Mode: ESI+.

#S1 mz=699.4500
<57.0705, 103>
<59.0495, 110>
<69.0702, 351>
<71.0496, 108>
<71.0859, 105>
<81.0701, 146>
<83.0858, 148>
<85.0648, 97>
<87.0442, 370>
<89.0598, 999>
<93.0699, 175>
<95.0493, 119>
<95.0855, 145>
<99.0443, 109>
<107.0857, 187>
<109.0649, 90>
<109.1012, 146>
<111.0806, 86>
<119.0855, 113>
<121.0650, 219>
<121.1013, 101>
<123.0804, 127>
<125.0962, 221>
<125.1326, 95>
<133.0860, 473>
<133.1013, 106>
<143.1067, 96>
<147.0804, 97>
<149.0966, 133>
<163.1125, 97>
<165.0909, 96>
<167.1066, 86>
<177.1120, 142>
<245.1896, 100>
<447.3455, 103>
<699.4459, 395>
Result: By mass alone: 163.1125 C11H15O+, 149.0966 C10H13O+, 133.1013 C10H13+, 125.1326 C9H17+, 119.0855 C9H11+, 109.1012 C8H13+, 107.0857 C8H11+, 95.0855 C7H11+, 93.0699 C7H9+, 89.0598 C4H9O2+, 87.0442 C4H7O2+, 83.0858 C6H11+, 81.0701 C6H9+, 71.0859 C5H11+, 71.0496 C4H7O+, 69.0702 C5H9+, 59.0495 C3H7O+, 57.0705 C4H9+. Elutes at 249 s.

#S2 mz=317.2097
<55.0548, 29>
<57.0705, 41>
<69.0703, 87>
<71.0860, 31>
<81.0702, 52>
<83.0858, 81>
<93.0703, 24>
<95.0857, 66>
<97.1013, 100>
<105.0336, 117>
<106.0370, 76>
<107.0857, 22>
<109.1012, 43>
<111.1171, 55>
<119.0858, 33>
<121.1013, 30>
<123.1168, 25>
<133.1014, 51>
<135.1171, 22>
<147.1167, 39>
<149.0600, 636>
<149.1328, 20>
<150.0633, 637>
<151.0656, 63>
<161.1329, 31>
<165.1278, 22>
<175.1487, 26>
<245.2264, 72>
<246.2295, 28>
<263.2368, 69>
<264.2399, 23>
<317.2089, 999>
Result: By mass alone: 147.1167 C11H15+, 133.1014 C10H13+, 119.0858 C9H11+, 111.1171 C8H15+, 109.1012 C8H13+, 97.1013 C7H13+, 95.0857 C7H11+, 83.0858 C6H11+, 81.0702 C6H9+, 69.0703 C5H9+, 57.0705 C4H9+. Elutes at 262 s.

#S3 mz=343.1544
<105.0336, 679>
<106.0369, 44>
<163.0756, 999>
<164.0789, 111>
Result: [M+H]+ of C20H22O5; best candidate, uncertain: Di(propylene glycol) dibenzoate, CC(COCC(C)OC(=O)c1ccccc1)OC(=O)c1ccccc1. Confidence 0.61. Elutes at 262 s.
Peaks: m/z 163.0756 C10H11O2+; m/z 105.0336 C7H5O+
Possible structures for C20H22O5 [M+H]+ (probability): Di(propylene glycol) dibenzoate, CC(COCC(C)OC(=O)c1ccccc1)OC(=O)c1ccccc1 0.61; 2-(2-benzoyloxypropoxy)propyl benzoate, CC(COC(=O)c1ccccc1)OCC(C)OC(=O)c1ccccc1 0.11; 3-(3-benzoyloxypropoxy)propyl benzoate, O=C(OCCCOCCCOC(=O)c1ccccc1)c1ccccc1 0.10; 2-(1-benzoyloxypropan-2-yloxy)propyl benzoate, CC(COC(=O)c1ccccc1)OC(C)COC(=O)c1ccccc1 0.09; other 0.09

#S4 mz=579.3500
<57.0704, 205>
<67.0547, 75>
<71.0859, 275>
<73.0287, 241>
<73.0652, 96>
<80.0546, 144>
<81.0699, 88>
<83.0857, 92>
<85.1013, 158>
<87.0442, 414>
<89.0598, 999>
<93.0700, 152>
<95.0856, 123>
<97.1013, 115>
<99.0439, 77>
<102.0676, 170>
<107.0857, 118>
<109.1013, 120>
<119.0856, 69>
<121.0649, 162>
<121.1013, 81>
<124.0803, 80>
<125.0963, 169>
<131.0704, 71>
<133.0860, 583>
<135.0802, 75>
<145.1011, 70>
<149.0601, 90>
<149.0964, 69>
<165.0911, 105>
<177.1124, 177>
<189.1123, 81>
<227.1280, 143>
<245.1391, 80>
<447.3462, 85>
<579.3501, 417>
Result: Ion formula probably C30H52NaO9+. Another ion of the same compound would help confirm this. Confidence 0.55. Elutes at 248 s.
Peaks: m/z 579.3501 C30H52NaO9+ (precursor); m/z 245.1391 C12H21O5+; m/z 227.1280 C12H19O4+; m/z 189.1123 C9H17O4+; m/z 177.1124 C8H17O4+; m/z 165.0911 C10H13O2+; m/z 149.0964 C10H13O+; m/z 149.0601 C9H9O2+; m/z 145.1011 C11H13+; m/z 135.0802 C9H11O+; m/z 133.0860 C6H13O3+; m/z 131.0704 C6H11O3+; m/z 121.0649 C8H9O+; m/z 119.0856 C9H11+; m/z 109.1013 C8H13+; m/z 107.0857 C8H11+; m/z 99.0439 C5H7O2+; m/z 97.1013 C7H13+; m/z 95.0856 C7H11+; m/z 93.0700 C7H9+; m/z 89.0598 C4H9O2+; m/z 87.0442 C4H7O2+; m/z 85.1013 C6H13+; m/z 83.0857 C6H11+; m/z 81.0699 C6H9+; m/z 73.0652 C4H9O+; m/z 73.0287 C3H5O2+; m/z 71.0859 C5H11+; m/z 67.0547 C5H7+; m/z 57.0704 C4H9+

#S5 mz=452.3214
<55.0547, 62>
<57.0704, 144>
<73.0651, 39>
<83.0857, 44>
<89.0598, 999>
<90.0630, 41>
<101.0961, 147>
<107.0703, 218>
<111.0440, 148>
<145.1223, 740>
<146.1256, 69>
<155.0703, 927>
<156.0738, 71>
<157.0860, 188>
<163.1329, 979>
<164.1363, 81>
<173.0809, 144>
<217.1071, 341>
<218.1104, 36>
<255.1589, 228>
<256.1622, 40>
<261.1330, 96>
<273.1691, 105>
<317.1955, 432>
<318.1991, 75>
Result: [M+NH4]+ of C22H42O8, probably Bis[2-(2-butoxyethoxy)ethyl] hexandioate, CCCCOCCOCCOC(=O)CCCCC(=O)OCCOCCOCCCC. Confidence 0.71. Elutes at 253 s.
Peaks: m/z 217.1071 C10H17O5+; m/z 173.0809 C8H13O4+; m/z 163.1329 C8H19O3+; m/z 157.0860 C8H13O3+; m/z 155.0703 C8H11O3+; m/z 145.1223 C8H17O2+; m/z 111.0440 C6H7O2+; m/z 107.0703 C4H11O3+; m/z 101.0961 C6H13O+; m/z 89.0598 C4H9O2+; m/z 83.0857 C6H11+; m/z 57.0704 C4H9+; m/z 55.0547 C4H7+
Possible structures for C22H42O8 [M+NH4]+ (probability): Bis[2-(2-butoxyethoxy)ethyl] hexandioate, CCCCOCCOCCOC(=O)CCCCC(=O)OCCOCCOCCCC 0.71; bis[2-(2-butoxyethoxy)ethyl] 2-propylpropanedioate, CCCCOCCOCCOC(=O)C(CCC)C(=O)OCCOCCOCCCC 0.03; other 0.26

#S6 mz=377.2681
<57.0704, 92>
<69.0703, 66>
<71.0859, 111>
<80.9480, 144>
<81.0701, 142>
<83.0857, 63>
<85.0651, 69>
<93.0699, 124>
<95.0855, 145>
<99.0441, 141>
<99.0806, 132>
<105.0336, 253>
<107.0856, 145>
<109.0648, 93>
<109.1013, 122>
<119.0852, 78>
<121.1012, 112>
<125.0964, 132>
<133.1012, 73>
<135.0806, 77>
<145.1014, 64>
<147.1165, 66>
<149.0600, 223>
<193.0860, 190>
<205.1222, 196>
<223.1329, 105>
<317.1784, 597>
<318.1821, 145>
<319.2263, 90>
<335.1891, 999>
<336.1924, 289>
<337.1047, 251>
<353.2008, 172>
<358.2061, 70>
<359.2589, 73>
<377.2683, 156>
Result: Ion formula probably C23H37O4+. Elutes at 249 s.

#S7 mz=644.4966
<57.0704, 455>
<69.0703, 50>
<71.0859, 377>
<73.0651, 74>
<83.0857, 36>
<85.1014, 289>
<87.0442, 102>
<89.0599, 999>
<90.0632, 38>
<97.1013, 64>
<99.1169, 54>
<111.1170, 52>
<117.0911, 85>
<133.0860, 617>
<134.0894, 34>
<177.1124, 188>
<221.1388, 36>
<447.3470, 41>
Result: Tentatively CCCCCCCCCCCCOCCOCCOCCOCCOCCOCCOCCOCCOCCOCCO or a related isomer (C32H66O11, [M+NH4]+). Confidence 0.54. Elutes at 262 s.
Peaks: m/z 177.1124 C8H17O4+; m/z 133.0860 C6H13O3+; m/z 117.0911 C6H13O2+; m/z 111.1170 C8H15+; m/z 99.1169 C7H15+; m/z 97.1013 C7H13+; m/z 89.0599 C4H9O2+; m/z 87.0442 C4H7O2+; m/z 85.1014 C6H13+; m/z 73.0651 C4H9O+; m/z 71.0859 C5H11+; m/z 69.0703 C5H9+; m/z 57.0704 C4H9+
Possible structures for C32H66O11 [M+NH4]+ (probability): CCCCCCCCCCCCOCCOCCOCCOCCOCCOCCOCCOCCOCCOCCO 0.54; other 0.46

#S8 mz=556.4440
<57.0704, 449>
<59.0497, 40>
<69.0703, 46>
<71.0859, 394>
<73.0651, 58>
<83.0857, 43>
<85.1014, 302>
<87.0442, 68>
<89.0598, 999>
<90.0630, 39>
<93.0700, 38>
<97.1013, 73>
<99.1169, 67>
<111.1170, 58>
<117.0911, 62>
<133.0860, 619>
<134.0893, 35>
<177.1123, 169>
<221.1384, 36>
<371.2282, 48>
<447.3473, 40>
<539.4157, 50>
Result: [M+NH4]+ of C28H58O9; probably Octaethylene glycol monododecyl ether, CCCCCCCCCCCCOCCOCCOCCOCCOCCOCCOCCOCCO or a near isomer. Confidence 0.73. Elutes at 263 s.
Peaks: m/z 539.4157 C28H59O9+; m/z 371.2282 C16H35O9+; m/z 177.1123 C8H17O4+; m/z 133.0860 C6H13O3+; m/z 117.0911 C6H13O2+; m/z 111.1170 C8H15+; m/z 99.1169 C7H15+; m/z 97.1013 C7H13+; m/z 89.0598 C4H9O2+; m/z 87.0442 C4H7O2+; m/z 85.1014 C6H13+; m/z 83.0857 C6H11+; m/z 73.0651 C4H9O+; m/z 71.0859 C5H11+; m/z 69.0703 C5H9+; m/z 59.0497 C3H7O+; m/z 57.0704 C4H9+
Possible structures for C28H58O9 [M+NH4]+ (probability): Octaethylene glycol monododecyl ether, CCCCCCCCCCCCOCCOCCOCCOCCOCCOCCOCCOCCO 0.73; other 0.27

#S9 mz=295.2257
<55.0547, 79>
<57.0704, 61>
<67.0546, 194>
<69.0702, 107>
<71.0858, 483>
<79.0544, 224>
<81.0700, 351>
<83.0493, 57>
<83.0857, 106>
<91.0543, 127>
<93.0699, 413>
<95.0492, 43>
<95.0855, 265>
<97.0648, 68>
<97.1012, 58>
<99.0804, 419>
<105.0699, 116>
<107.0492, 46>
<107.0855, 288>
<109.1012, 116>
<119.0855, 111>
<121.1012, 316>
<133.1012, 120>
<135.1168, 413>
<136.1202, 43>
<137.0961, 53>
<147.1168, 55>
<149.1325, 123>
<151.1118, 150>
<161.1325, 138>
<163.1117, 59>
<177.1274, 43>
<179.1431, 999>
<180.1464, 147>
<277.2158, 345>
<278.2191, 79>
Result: Tentatively the lipid FA 18:3;O (C18H30O3, [M+H]+). Confidence 0.53. Elutes at 255 s.
Peaks: m/z 277.2158 C18H29O2+; m/z 179.1431 C12H19O+; m/z 177.1274 C12H17O+; m/z 163.1117 C11H15O+; m/z 161.1325 C12H17+; m/z 151.1118 C10H15O+; m/z 149.1325 C11H17+; m/z 147.1168 C11H15+; m/z 137.0961 C9H13O+; m/z 135.1168 C10H15+; m/z 133.1012 C10H13+; m/z 119.0855 C9H11+; m/z 109.1012 C8H13+; m/z 107.0855 C8H11+; m/z 107.0492 C7H7O+; m/z 105.0699 C8H9+; m/z 99.0804 C6H11O+; m/z 97.1012 C7H13+; m/z 97.0648 C6H9O+; m/z 95.0855 C7H11+; m/z 95.0492 C6H7O+; m/z 93.0699 C7H9+; m/z 91.0543 C7H7+; m/z 83.0857 C6H11+; m/z 83.0493 C5H7O+; m/z 81.0700 C6H9+; m/z 79.0544 C6H7+; m/z 71.0858 C5H11+; m/z 69.0702 C5H9+; m/z 67.0546 C5H7+; m/z 57.0704 C4H9+; m/z 55.0547 C4H7+

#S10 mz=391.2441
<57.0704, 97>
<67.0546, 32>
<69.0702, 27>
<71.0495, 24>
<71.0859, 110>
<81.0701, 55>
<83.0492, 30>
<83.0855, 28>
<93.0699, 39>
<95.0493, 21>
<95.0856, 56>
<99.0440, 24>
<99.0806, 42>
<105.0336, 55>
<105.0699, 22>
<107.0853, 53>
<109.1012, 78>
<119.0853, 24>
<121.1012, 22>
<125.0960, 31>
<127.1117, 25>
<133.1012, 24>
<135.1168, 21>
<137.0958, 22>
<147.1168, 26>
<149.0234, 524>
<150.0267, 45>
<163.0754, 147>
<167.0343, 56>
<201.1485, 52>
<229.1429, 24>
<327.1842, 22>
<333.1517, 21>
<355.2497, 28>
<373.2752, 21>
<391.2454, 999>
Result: Likely formula C21H36O5 ([M+Na]+, ion C21H36NaO5+). This scan alone may not settle the call. Confidence 0.81. Elutes at 250 s.
Peaks: m/z 391.2454 C21H36NaO5+ (precursor); m/z 355.2497 C20H35O5+; m/z 229.1429 C12H21O4+; m/z 201.1485 C11H21O3+; m/z 167.0343 C8H7O4+; m/z 163.0754 C10H11O2+; m/z 149.0234 C8H5O3+; m/z 147.1168 C11H15+; m/z 137.0958 C9H13O+; m/z 133.1012 C10H13+; m/z 127.1117 C8H15O+; m/z 119.0853 C9H11+; m/z 109.1012 C8H13+; m/z 107.0853 C8H11+; m/z 105.0699 C8H9+; m/z 105.0336 C7H5O+; m/z 99.0806 C6H11O+; m/z 99.0440 C5H7O2+; m/z 95.0856 C7H11+; m/z 95.0493 C6H7O+; m/z 93.0699 C7H9+; m/z 83.0855 C6H11+; m/z 83.0492 C5H7O+; m/z 81.0701 C6H9+; m/z 71.0859 C5H11+; m/z 71.0495 C4H7O+; m/z 69.0702 C5H9+; m/z 67.0546 C5H7+; m/z 57.0704 C4H9+

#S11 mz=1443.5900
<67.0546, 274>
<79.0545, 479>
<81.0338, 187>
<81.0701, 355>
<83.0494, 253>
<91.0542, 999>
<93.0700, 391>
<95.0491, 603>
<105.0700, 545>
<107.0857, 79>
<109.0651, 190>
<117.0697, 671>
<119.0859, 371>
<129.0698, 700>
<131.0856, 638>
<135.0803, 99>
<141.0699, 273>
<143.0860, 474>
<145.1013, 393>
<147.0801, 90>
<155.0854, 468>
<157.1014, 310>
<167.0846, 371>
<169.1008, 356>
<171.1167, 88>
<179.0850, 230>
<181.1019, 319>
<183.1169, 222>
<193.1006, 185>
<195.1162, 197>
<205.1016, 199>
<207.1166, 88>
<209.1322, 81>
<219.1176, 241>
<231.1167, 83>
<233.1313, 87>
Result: By mass alone: 171.1167 C13H15+, 169.1008 C13H13+, 157.1014 C12H13+, 155.0854 C12H11+, 145.1013 C11H13+, 143.0860 C11H11+, 141.0699 C11H9+, 131.0856 C10H11+, 129.0698 C10H9+, 119.0859 C9H11+, 117.0697 C9H9+, 107.0857 C8H11+, 105.0700 C8H9+, 93.0700 C7H9+, 91.0542 C7H7+, 81.0701 C6H9+, 79.0545 C6H7+, 67.0546 C5H7+. Elutes at 247 s.

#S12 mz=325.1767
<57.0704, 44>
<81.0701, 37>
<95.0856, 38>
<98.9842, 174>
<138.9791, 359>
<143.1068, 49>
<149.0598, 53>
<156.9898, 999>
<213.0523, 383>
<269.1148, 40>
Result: Likely formula C14H29O6P ([M+H]+, ion C14H30O6P+). Confidence 0.90. Elutes at 249 s.
Peaks: m/z 213.0523 C6H14O6P+; m/z 156.9898 C2H6O6P+; m/z 149.0598 C9H9O2+; m/z 143.1068 C8H15O2+; m/z 138.9791 C2H4O5P+; m/z 98.9842 H4O4P+; m/z 57.0704 C4H9+

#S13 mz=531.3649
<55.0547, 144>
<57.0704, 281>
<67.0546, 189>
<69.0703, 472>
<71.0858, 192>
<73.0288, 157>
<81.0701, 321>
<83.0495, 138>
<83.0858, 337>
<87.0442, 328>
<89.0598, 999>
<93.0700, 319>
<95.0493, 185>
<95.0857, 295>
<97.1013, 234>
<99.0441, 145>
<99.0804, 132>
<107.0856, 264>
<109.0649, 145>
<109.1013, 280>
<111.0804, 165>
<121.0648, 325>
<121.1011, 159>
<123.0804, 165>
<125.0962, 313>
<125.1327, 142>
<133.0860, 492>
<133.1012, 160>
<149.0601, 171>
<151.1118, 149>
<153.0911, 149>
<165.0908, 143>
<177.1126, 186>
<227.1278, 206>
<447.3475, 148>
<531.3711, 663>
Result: By mass alone: 133.1012 C10H13+, 125.1327 C9H17+, 109.1013 C8H13+, 107.0856 C8H11+, 97.1013 C7H13+, 95.0857 C7H11+, 93.0700 C7H9+, 89.0598 C4H9O2+, 87.0442 C4H7O2+, 83.0858 C6H11+, 81.0701 C6H9+, 73.0288 C3H5O2+, 71.0858 C5H11+, 69.0703 C5H9+, 67.0546 C5H7+, 57.0704 C4H9+, 55.0547 C4H7+. Candidate ion formulas, none certain: C27H51N2O8+ (score 0.11, explains 100%). Elutes at 248 s.

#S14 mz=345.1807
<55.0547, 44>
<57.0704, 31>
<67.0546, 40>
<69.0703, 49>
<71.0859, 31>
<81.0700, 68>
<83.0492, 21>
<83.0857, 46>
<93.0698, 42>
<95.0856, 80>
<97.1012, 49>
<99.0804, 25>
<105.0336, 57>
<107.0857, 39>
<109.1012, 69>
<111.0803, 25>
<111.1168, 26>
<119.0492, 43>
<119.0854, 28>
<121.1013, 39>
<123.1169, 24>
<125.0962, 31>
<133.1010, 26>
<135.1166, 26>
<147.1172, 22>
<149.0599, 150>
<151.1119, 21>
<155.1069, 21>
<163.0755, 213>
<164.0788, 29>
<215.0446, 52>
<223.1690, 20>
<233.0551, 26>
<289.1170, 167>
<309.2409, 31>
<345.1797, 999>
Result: [M+Na]+ of C15H31O5P; best candidate, uncertain: butyl 3-dibutoxyphosphorylpropanoate, CCCCOC(=O)CCP(=O)(OCCCC)OCCCC. Likely class: Organic phosphonic acids and derivatives. Another ion of the same compound would help confirm this. Confidence 0.68. Elutes at 246 s.
Peaks: m/z 345.1797 C15H31NaO5P+ (precursor); m/z 289.1170 C11H23NaO5P+; m/z 233.0551 C7H15NaO5P+; m/z 223.1690 C14H23O2+; m/z 215.0446 C7H13NaO4P+; m/z 163.0755 C10H11O2+; m/z 155.1069 C9H15O2+; m/z 151.1119 C10H15O+; m/z 149.0599 C9H9O2+; m/z 147.1172 C11H15+; m/z 135.1166 C10H15+; m/z 133.1010 C10H13+; m/z 123.1169 C9H15+; m/z 119.0854 C9H11+; m/z 119.0492 C8H7O+; m/z 111.1168 C8H15+; m/z 111.0803 C7H11O+; m/z 109.1012 C8H13+; m/z 107.0857 C8H11+; m/z 105.0336 C7H5O+; m/z 99.0804 C6H11O+; m/z 97.1012 C7H13+; m/z 95.0856 C7H11+; m/z 93.0698 C7H9+; m/z 83.0857 C6H11+; m/z 83.0492 C5H7O+; m/z 81.0700 C6H9+; m/z 71.0859 C5H11+; m/z 69.0703 C5H9+; m/z 67.0546 C5H7+; m/z 57.0704 C4H9+; m/z 55.0547 C4H7+

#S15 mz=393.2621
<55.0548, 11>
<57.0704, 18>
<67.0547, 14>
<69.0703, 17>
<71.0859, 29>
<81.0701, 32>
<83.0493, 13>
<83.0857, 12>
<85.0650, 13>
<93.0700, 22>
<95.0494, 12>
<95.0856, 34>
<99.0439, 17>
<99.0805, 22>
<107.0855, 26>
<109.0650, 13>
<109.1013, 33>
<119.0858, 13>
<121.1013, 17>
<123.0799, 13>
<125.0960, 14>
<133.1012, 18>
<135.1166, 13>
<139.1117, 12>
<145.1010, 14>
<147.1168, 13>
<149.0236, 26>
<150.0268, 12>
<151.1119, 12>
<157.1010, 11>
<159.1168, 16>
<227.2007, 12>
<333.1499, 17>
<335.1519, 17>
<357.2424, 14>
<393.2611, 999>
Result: Likely formula C21H38O5 ([M+Na]+, ion C21H38NaO5+). Confidence 0.79. Elutes at 250 s.
Peaks: m/z 393.2611 C21H38NaO5+ (precursor); m/z 227.2007 C14H27O2+; m/z 159.1168 C12H15+; m/z 157.1010 C12H13+; m/z 151.1119 C10H15O+; m/z 147.1168 C11H15+; m/z 145.1010 C11H13+; m/z 139.1117 C9H15O+; m/z 135.1166 C10H15+; m/z 133.1012 C10H13+; m/z 119.0858 C9H11+; m/z 109.1013 C8H13+; m/z 109.0650 C7H9O+; m/z 107.0855 C8H11+; m/z 99.0805 C6H11O+; m/z 99.0439 C5H7O2+; m/z 95.0856 C7H11+; m/z 95.0494 C6H7O+; m/z 93.0700 C7H9+; m/z 85.0650 C5H9O+; m/z 83.0857 C6H11+; m/z 83.0493 C5H7O+; m/z 81.0701 C6H9+; m/z 71.0859 C5H11+; m/z 69.0703 C5H9+; m/z 67.0547 C5H7+; m/z 57.0704 C4H9+; m/z 55.0548 C4H7+

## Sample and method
Organism: Homo sapiens
Mass spectrometer: Q Exactive
Study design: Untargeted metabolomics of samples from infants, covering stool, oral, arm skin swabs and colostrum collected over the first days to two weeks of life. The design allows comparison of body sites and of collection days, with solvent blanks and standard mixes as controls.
Time: day 4
Method: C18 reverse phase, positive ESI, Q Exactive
Material: arm skin swab
Extract: ethanol-water (9:1)
Tags: SEED, untargeted metabolomics, fecal
